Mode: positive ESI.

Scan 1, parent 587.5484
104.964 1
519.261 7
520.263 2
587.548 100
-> Likely inorganic or metal-containing ion. A better scan would help confirm this. Observed at 7.3 min.

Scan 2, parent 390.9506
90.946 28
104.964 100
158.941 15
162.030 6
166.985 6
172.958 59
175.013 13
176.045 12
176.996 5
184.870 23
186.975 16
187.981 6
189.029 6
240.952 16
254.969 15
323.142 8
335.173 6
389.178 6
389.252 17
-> Likely inorganic or metal-containing ion. Observed at 7.3 min.

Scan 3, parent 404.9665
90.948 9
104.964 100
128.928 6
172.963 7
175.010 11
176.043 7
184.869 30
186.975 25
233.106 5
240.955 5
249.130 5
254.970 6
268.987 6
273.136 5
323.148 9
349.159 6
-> Likely inorganic or metal-containing ion. Observed at 7.6 min.

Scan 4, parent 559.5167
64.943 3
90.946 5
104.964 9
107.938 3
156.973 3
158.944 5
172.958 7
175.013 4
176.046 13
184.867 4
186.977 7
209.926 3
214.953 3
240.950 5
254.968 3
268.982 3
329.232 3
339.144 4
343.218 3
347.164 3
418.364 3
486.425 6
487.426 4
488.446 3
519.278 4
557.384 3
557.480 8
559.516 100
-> Likely inorganic or metal-containing ion. A better scan would help confirm this. Observed at 8.0 min.

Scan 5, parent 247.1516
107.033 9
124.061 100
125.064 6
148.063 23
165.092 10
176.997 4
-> Low-mass fragments fit 107.033 C3H7O4+. Observed at 8.1 min.

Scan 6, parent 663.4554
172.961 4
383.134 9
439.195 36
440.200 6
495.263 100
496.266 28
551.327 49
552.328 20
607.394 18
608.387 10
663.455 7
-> Ion formula probably C42H64O4P+. The call may need more than this one scan. Observed at 8.4 min.

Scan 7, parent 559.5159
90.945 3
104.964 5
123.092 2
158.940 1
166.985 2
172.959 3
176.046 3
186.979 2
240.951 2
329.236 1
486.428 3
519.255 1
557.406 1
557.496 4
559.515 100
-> Likely inorganic or metal-containing ion. A better scan would help confirm this. Observed at 8.5 min.

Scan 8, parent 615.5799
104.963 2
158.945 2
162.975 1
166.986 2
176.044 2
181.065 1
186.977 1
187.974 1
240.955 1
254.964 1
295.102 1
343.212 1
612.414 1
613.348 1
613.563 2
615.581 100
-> Likely inorganic or metal-containing ion. Observed at 8.9 min.

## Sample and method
Organism: Paenibacillus
Acquired on: impact HD
Preparation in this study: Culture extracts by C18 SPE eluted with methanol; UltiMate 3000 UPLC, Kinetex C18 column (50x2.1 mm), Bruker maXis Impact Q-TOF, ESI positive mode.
Medium: Nutrient Broth
Time: 48 h
Material: bacterial culture extract
Treatment: coffee extract
Study: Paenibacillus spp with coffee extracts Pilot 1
